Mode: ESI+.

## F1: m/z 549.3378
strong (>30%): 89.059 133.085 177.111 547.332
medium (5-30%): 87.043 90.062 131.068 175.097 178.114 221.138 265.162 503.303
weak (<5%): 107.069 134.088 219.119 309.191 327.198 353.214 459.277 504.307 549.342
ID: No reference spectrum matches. No confident formula. Small ions: 89.059 C4H9O2+, 87.043 C4H7O2+. Commonly read as 89.059 (polyethylene glycol unit), though other structures fit. Retention time: 3.0 min.

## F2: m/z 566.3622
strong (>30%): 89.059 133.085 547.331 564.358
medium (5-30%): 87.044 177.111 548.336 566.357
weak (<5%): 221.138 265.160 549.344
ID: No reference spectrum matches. No confident formula. Small ions: 89.059 C4H9O2+, 87.044 C4H7O2+. Commonly read as 89.059 (polyethylene glycol unit), though other structures fit. Retention time: 3.0 min.

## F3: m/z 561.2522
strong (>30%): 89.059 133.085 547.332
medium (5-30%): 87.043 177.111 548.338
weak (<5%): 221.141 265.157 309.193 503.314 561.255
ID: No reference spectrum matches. No confident formula. Small ions: 89.059 C4H9O2+, 87.043 C4H7O2+. Commonly read as 89.059 (polyethylene glycol unit), though other structures fit. Retention time: 3.0 min.

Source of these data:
Species: Homo sapiens
Instrument: maXis impact HD
Study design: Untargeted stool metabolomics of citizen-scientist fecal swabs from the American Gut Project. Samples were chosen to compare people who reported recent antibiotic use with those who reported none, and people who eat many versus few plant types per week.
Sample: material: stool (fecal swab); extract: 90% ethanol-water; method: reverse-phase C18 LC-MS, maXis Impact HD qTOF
Dataset: American Gut Phase 1 - Metabolomics
Tags: human, stool, fecal, metabolome
